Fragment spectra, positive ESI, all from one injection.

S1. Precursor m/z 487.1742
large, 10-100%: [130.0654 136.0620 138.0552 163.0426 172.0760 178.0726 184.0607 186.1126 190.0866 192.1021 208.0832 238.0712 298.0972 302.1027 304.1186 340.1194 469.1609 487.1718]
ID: Low-mass fragments fit 138.0552 C7H8NO2+, 136.0620 C5H6N5+, 130.0654 C9H8N+. Possible markers: 136.0620 (protonated adenine), 130.0654 (indole methylene). Eluted at 3.4 min.

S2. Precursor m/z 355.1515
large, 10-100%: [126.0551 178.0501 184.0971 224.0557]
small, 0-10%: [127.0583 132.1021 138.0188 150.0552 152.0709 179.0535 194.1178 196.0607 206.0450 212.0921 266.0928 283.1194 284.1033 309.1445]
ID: Likely formula C16H22N2O7 ([M+H]+, ion C16H23N2O7+). A better scan would help confirm this. Confidence 0.71. Eluted at 3.4 min.
Peak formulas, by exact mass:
  132.1021 = C6H14NO2+
  178.0501 = C9H8NO3+ loss of C7H15NO4
  184.0971 = C9H14NO3+ loss of C7H9NO4
  196.0607 = C9H10NO4+ loss of C7H13NO3
  206.0450 = C10H8NO4+ loss of C6H15NO3
  224.0557 = C10H10NO5+ loss of C6H13NO2
  309.1445 = C15H21N2O5+ loss of CH2O2

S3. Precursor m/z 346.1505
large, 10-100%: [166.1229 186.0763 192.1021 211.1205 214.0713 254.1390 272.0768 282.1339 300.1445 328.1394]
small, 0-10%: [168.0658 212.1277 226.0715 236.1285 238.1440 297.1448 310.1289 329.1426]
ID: Likely formula C15H23NO8 ([M+H]+, ion C15H24NO8+). Confidence 0.79. Eluted at 3.4 min.
Peak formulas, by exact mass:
  166.1229 = C10H16NO+ loss of C5H8O7
  168.0658 = C8H10NO3+ loss of C7H14O5
  186.0763 = C8H12NO4+ loss of C7H12O4
  192.1021 = C11H14NO2+ loss of C4H10O6
  211.1205 = C11H17NO3+•
  212.1277 = C11H18NO3+ loss of C4H6O5
  214.0713 = C9H12NO5+ loss of C6H12O3
  226.0715 = C10H12NO5+ loss of C5H12O3
  236.1285 = C13H18NO3+ loss of C2H6O5
  238.1440 = C13H20NO3+ loss of C2H4O5
  254.1390 = C13H20NO4+ loss of C2H4O4
  272.0768 = C11H14NO7+ loss of C4H10O
  282.1339 = C14H20NO5+ loss of CH2O2 + H2O
  300.1445 = C14H22NO6+ loss of CH2O2
  310.1289 = C15H20NO6+ loss of 2 H2O
  328.1394 = C15H22NO7+ loss of H2O

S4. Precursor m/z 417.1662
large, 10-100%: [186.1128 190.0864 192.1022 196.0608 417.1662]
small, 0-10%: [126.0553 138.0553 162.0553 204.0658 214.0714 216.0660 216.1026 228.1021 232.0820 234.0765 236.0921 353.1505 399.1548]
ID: Tentatively COc1cc2c(cc1OC)C(c1cc(OC)c(OC)cc1[N+](=O)[O-])N(C(C)=O)CC2 (C21H24N2O7, [M+H]+). Confidence 0.51. Eluted at 3.4 min.
Peak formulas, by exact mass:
  138.0553 = C7H8NO2+
  162.0553 = C9H8NO2+
  186.1128 = C9H16NO3+
  190.0864 = C11H12NO2+
  192.1022 = C11H14NO2+
  196.0608 = C9H10NO4+
  204.0658 = C11H10NO3+
  214.0714 = C9H12NO5+
  216.0660 = C12H10NO3+
  216.1026 = C13H14NO2+
  228.1021 = C14H14NO2+ loss of C7H11NO5
  232.0820 = C9H14NO6+ loss of C12H11NO
  234.0765 = C12H12NO4+ loss of C9H13NO3
  236.0921 = C12H14NO4+ loss of C9H11NO3
  353.1505 = C20H21N2O4+ loss of CH2O2 + H2O
  399.1548 = C21H23N2O6+ loss of H2O
  417.1662 = precursor
Ranked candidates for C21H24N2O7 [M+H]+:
  0.51 COc1cc2c(cc1OC)C(c1cc(OC)c(OC)cc1[N+](=O)[O-])N(C(C)=O)CC2
  0.06 COc1cc(NC(=O)C2CC(c3cccc(OC)c3OC)=NO2)cc(OC)c1OC
  0.04 COc1ccc(NC(=O)C2CC(c3cc(OC)c(OC)c(OC)c3)=NO2)cc1OC
  0.39 none of these

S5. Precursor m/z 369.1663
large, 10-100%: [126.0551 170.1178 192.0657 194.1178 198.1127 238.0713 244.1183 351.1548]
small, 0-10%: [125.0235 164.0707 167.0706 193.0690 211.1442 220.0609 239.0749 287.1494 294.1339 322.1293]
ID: Likely formula C17H24N2O7 ([M+H]+, ion C17H25N2O7+). Confidence 0.81. Eluted at 3.5 min.
Peak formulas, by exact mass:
  125.0235 = C6H5O3+
  164.0707 = C9H10NO2+
  170.1178 = C9H16NO2+ loss of C8H9NO5
  192.0657 = C10H10NO3+ loss of C7H15NO4
  194.1178 = C11H16NO2+ loss of C6H9NO5
  198.1127 = C10H16NO3+ loss of C7H9NO4
  220.0609 = C11H10NO4+ loss of C6H15NO3
  238.0713 = C11H12NO5+ loss of C6H13NO2
  244.1183 = C11H18NO5+ loss of C6H7NO2
  287.1494 = C14H23O6+ loss of C3H2N2O
  294.1339 = C15H20NO5+ loss of C2H5NO2
  322.1293 = C16H20NO6+ loss of CH5NO
  351.1548 = C17H23N2O6+ loss of H2O

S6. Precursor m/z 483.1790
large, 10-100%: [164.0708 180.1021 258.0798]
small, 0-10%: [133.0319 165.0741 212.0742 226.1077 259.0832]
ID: Formula candidates: C22H31N2O8S+ 0.19. Eluted at 3.5 min.

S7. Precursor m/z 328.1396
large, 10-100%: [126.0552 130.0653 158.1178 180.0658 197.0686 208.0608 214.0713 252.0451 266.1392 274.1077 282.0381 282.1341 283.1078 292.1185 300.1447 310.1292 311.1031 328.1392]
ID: Tentative composition C15H22NO7+. Class: Carboxylic acids and derivatives. Confidence 0.87. Eluted at 3.5 min.
Peak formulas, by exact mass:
  130.0653 = C9H8N+ loss of C6H14O7
  158.1178 = C8H16NO2+ loss of C7H6O5
  180.0658 = C9H10NO3+ loss of C6H12O4
  197.0686 = C9H11NO4+•
  208.0608 = C10H10NO4+ loss of C5H12O3
  214.0713 = C9H12NO5+ loss of C6H10O2
  266.1392 = C14H20NO4+ loss of CH2O3
  274.1077 = C15H16NO4+ loss of 3 H2O
  282.1341 = C14H20NO5+ loss of CH2O2
  292.1185 = C15H18NO5+ loss of 2 H2O
  300.1447 = C14H22NO6+ loss of CO
  310.1292 = C15H20NO6+ loss of H2O
  328.1392 = precursor

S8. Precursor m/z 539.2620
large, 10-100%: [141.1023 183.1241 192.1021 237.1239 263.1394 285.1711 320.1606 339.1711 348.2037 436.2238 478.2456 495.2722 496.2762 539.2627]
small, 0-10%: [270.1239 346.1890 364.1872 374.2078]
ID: Likely formula C27H34N6O6 ([M+H]+, ion C27H35N6O6+). Class: Carboxylic acids and derivatives. Confidence 0.88. Eluted at 3.6 min.
Peak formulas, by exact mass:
  141.1023 = C7H13N2O+
  183.1241 = C8H15N4O+
  192.1021 = C11H14NO2+
  237.1239 = C12H17N2O3+
  263.1394 = C14H19N2O3+
  270.1239 = C15H16N3O2+
  285.1711 = C16H21N4O+
  320.1606 = C16H22N3O4+
  339.1711 = C20H23N2O3+
  348.2037 = C17H26N5O3+ loss of C10H9NO3
  364.1872 = C18H26N3O5+ loss of C9H9N3O
  374.2078 = C20H28N3O4+ loss of C7H7N3O2
  436.2238 = C25H30N3O4+ loss of C2H5N3O2
  478.2456 = C26H32N5O4+ loss of CH3NO2
  495.2722 = C26H35N6O4+ loss of CO2
  539.2627 = precursor

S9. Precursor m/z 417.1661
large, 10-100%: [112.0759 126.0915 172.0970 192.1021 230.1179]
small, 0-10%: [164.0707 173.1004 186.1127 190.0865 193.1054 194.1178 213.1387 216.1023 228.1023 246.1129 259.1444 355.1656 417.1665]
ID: Tentative composition C21H25N2O7+. Confidence 0.54. Eluted at 3.6 min.
Peak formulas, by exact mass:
  112.0759 = C6H10NO+
  126.0915 = C7H12NO+
  172.0970 = C8H14NO3+
  186.1127 = C9H16NO3+
  190.0865 = C11H12NO2+
  192.1021 = C11H14NO2+
  194.1178 = C11H16NO2+
  213.1387 = C14H17N2+
  216.1023 = C13H14NO2+
  228.1023 = C14H14NO2+ loss of C7H11NO5
  230.1179 = C14H16NO2+ loss of C7H9NO5
  246.1129 = C14H16NO3+ loss of C7H9NO4
  259.1444 = C15H19N2O2+ loss of C6H6O5
  355.1656 = C20H23N2O4+ loss of CH2O3
  417.1665 = precursor
Ranked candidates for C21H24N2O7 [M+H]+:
  0.35 COc1cc2c(cc1OC)C(c1cc(OC)c(OC)cc1[N+](=O)[O-])N(C(C)=O)CC2
  0.65 none of these

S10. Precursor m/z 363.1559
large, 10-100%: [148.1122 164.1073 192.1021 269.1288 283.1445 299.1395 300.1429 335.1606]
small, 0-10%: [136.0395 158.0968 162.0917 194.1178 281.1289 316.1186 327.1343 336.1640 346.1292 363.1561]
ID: Tentative composition C18H23N2O6+. Confidence 0.63. Eluted at 3.6 min.
Peak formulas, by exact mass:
  136.0395 = C7H6NO2+
  148.1122 = C10H14N+
  158.0968 = C11H12N+
  162.0917 = C10H12NO+
  164.1073 = C10H14NO+ loss of C8H9NO5
  192.1021 = C11H14NO2+ loss of C7H9NO4
  194.1178 = C11H16NO2+ loss of C7H7NO4
  269.1288 = C16H17N2O2+ loss of C2H6O4
  281.1289 = C17H17N2O2+ loss of CH6O4
  283.1445 = C17H19N2O2+ loss of CH4O4
  299.1395 = C17H19N2O3+ loss of CH2O2 + H2O
  316.1186 = C17H18NO5+ loss of CH5NO
  327.1343 = C18H19N2O4+ loss of 2 H2O
  335.1606 = C17H23N2O5+ loss of CO
  346.1292 = C18H20NO6+ loss of NH3
  363.1561 = precursor

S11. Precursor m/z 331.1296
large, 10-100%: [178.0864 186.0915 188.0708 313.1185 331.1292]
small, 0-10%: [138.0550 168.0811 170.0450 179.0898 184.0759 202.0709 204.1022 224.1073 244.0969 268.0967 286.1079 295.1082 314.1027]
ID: Tentative composition C17H19N2O5+. Confidence 0.54. Eluted at 3.7 min.
Peak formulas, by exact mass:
  138.0550 = C7H8NO2+ loss of C10H11NO3
  168.0811 = C12H10N+ loss of C5H9NO5
  170.0450 = C7H8NO4+ loss of C10H11NO
  178.0864 = C10H12NO2+ loss of C7H7NO3
  186.0915 = C12H12NO+ loss of C5H7NO4
  188.0708 = C11H10NO2+ loss of C6H9NO3
  202.0709 = C8H12NO5+ loss of C9H7N
  204.1022 = C12H14NO2+ loss of C5H5NO3
  224.1073 = C15H14NO+ loss of C2H5NO4
  268.0967 = C16H14NO3+ loss of CH5NO2
  286.1079 = C16H16NO4+ loss of CH3NO
  313.1185 = C17H17N2O4+ loss of H2O
  314.1027 = C17H16NO5+ loss of NH3
  331.1292 = precursor

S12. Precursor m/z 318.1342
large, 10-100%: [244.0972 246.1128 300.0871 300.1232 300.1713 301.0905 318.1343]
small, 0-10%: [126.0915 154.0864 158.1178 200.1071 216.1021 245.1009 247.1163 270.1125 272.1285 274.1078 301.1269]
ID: Tentative composition C17H20NO5+. Eluted at 3.7 min.

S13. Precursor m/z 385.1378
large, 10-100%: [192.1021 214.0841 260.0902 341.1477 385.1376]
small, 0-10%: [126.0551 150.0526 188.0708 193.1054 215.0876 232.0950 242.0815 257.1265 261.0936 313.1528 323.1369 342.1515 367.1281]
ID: Losses from the precursor: CO2 to 341.1477. Eluted at 4.1 min.

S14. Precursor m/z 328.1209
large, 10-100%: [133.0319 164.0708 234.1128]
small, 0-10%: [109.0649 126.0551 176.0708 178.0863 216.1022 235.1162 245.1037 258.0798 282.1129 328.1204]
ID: Formula candidates: C15H22NO5S+ 0.89. The first would be C15H21NO5S as [M+H]+. Under C15H22NO5S+: assigned ions: 234.1128 C13H16NO3+, 176.0708 C10H10NO2+, 164.0708 C9H10NO2+, 133.0319 C5H9O2S+. Eluted at 4.2 min.

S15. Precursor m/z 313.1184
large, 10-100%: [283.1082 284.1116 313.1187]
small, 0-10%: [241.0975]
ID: Tentative composition C17H17N2O4+. Confidence 0.64. Eluted at 4.2 min.
Peak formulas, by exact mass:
  283.1082 = C16H15N2O3+ loss of CH2O
  313.1187 = precursor

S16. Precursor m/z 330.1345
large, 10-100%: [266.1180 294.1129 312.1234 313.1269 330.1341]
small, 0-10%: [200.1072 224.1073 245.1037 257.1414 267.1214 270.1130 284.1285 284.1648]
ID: Likely formula C18H19NO5 ([M+H]+, ion C18H20NO5+). Class: Carboxylic acids and derivatives. Confidence 0.86. Eluted at 4.4 min.
Peak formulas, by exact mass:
  200.1072 = C13H14NO+ loss of C5H6O4
  224.1073 = C15H14NO+ loss of C3H6O4
  266.1180 = C17H16NO2+ loss of CH2O2 + H2O
  284.1285 = C17H18NO3+ loss of CH2O2
  294.1129 = C18H16NO3+ loss of 2 H2O
  312.1234 = C18H18NO4+ loss of H2O
  330.1341 = precursor

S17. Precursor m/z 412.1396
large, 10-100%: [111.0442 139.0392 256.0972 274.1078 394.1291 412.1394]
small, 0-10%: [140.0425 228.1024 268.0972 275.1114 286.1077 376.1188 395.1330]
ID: Likely formula C22H21NO7 ([M+H]+, ion C22H22NO7+). Confidence 0.74. Eluted at 4.6 min.
Peak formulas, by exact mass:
  111.0442 = C6H7O2+
  139.0392 = C7H7O3+
  256.0972 = C15H14NO3+ loss of C7H8O4
  268.0972 = C16H14NO3+ loss of C6H8O4
  274.1078 = C15H16NO4+ loss of C7H6O3
  376.1188 = C22H18NO5+ loss of 2 H2O
  394.1291 = C22H20NO6+ loss of H2O
  412.1394 = precursor

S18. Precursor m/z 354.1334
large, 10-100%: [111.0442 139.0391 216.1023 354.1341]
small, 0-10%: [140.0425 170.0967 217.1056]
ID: Tentative composition C20H20NO5+. Confidence 0.60. Eluted at 5.4 min.
Peak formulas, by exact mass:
  111.0442 = C6H7O2+
  139.0391 = C7H7O3+
  170.0967 = C12H12N+ loss of C8H8O5
  216.1023 = C13H14NO2+ loss of C7H6O3
  354.1341 = precursor

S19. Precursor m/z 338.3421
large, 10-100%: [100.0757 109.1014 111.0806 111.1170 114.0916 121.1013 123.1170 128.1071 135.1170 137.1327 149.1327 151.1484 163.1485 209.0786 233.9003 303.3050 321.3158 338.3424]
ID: Tentatively the lipid FA 22:1 amide (C22H43NO, [M+H]+). Confidence 0.58. Eluted at 8.2 min.
Peak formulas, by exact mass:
  100.0757 = C5H10NO+
  109.1014 = C8H13+
  111.0806 = C7H11O+
  111.1170 = C8H15+
  114.0916 = C6H12NO+
  121.1013 = C9H13+
  123.1170 = C9H15+
  128.1071 = C7H14NO+
  135.1170 = C10H15+
  137.1327 = C10H17+
  149.1327 = C11H17+ loss of C11H27NO
  151.1484 = C11H19+ loss of C11H25NO
  163.1485 = C12H19+ loss of C10H25NO
  303.3050 = C22H39+ loss of H2O + NH3
  321.3158 = C22H41O+ loss of NH3
  338.3424 = precursor

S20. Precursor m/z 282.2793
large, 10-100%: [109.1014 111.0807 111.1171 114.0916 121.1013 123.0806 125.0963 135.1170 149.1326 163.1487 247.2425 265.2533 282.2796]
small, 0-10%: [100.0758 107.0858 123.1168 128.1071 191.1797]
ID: Tentatively the lipid FA 18:1 amide (C18H35NO, [M+H]+). Confidence 0.51. Eluted at 8.3 min.
Peak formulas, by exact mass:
  100.0758 = C5H10NO+ loss of C13H26
  107.0858 = C8H11+ loss of C10H25NO
  109.1014 = C8H13+ loss of C10H23NO
  111.0807 = C7H11O+ loss of C11H25N
  111.1171 = C8H15+ loss of C10H21NO
  114.0916 = C6H12NO+ loss of C12H24
  121.1013 = C9H13+ loss of C9H23NO
  123.0806 = C8H11O+ loss of C10H25N
  123.1168 = C9H15+ loss of C9H21NO
  125.0963 = C8H13O+ loss of C10H23N
  128.1071 = C7H14NO+ loss of C11H22
  135.1170 = C10H15+ loss of C8H21NO
  149.1326 = C11H17+ loss of C7H19NO
  247.2425 = C18H31+ loss of H2O + NH3
  265.2533 = C18H33O+ loss of NH3
  282.2796 = precursor

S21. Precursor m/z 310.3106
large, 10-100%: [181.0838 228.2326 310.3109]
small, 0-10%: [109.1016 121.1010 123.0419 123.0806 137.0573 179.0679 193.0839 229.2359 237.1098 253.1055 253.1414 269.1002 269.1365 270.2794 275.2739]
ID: Tentative composition C20H40NO+. Confidence 0.63. Eluted at 8.5 min.
Peak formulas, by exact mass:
  109.1016 = C8H13+
  121.1010 = C9H13+ loss of C11H27NO
  123.0806 = C8H11O+ loss of C12H29N
  228.2326 = C14H30NO+ loss of C6H10
  270.2794 = C17H36NO+ loss of C3H4
  275.2739 = C20H35+ loss of H2O + NH3
  310.3109 = precursor

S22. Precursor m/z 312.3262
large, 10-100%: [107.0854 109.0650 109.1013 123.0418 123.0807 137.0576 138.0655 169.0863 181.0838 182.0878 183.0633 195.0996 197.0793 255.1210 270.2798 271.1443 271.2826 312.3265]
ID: Losses from the precursor: C3H6 to 270.2798. Low-mass fragments fit 109.1013 C8H13+, 109.0650 C7H9O+, 107.0854 C8H11+. Eluted at 8.6 min.

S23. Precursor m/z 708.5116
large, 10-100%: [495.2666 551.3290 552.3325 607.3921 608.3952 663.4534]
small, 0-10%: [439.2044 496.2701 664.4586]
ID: Formula candidates: C44H71NO4P+ 0.22. Losses from the precursor: C2H7N to 663.4534. Eluted at 8.6 min.

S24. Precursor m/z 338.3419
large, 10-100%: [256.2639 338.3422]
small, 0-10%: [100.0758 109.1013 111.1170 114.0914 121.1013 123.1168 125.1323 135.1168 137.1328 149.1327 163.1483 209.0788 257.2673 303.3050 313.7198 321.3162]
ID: Likely formula C22H43NO ([M+H]+, ion C22H44NO+). Confidence 0.93. Eluted at 8.8 min.
Peak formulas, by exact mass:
  100.0758 = C5H10NO+
  109.1013 = C8H13+
  111.1170 = C8H15+
  114.0914 = C6H12NO+
  121.1013 = C9H13+
  123.1168 = C9H15+
  125.1323 = C9H17+
  135.1168 = C10H15+
  137.1328 = C10H17+
  149.1327 = C11H17+ loss of C11H27NO
  163.1483 = C12H19+ loss of C10H25NO
  256.2639 = C16H34NO+ loss of C6H10
  303.3050 = C22H39+ loss of H2O + NH3
  321.3162 = C22H41O+ loss of NH3
  338.3422 = precursor

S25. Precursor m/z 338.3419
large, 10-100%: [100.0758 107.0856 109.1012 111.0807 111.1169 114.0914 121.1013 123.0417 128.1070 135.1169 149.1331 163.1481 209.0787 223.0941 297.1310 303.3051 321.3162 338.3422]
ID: Tentatively the lipid FA 22:1 amide (C22H43NO, [M+H]+). Confidence 0.58. Eluted at 9.1 min.
Peak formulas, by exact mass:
  100.0758 = C5H10NO+
  107.0856 = C8H11+
  109.1012 = C8H13+
  111.0807 = C7H11O+
  111.1169 = C8H15+
  114.0914 = C6H12NO+
  121.1013 = C9H13+
  128.1070 = C7H14NO+
  135.1169 = C10H15+
  149.1331 = C11H17+ loss of C11H27NO
  163.1481 = C12H19+ loss of C10H25NO
  303.3051 = C22H39+ loss of H2O + NH3
  321.3162 = C22H41O+ loss of NH3
  338.3422 = precursor

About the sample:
Species: Herbiconiux sp. YR403
Instrument: Q Exactive
Preparation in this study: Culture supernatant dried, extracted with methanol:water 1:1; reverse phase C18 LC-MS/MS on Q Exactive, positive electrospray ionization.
This injection: extract: methanol-water (1:1); medium: R2A; material: culture supernatant; strain: Herbiconiux sp. YR403; method: C18 reverse phase, positive mode, Q Exactive
Data set: Populus trees 153 microbial isolates
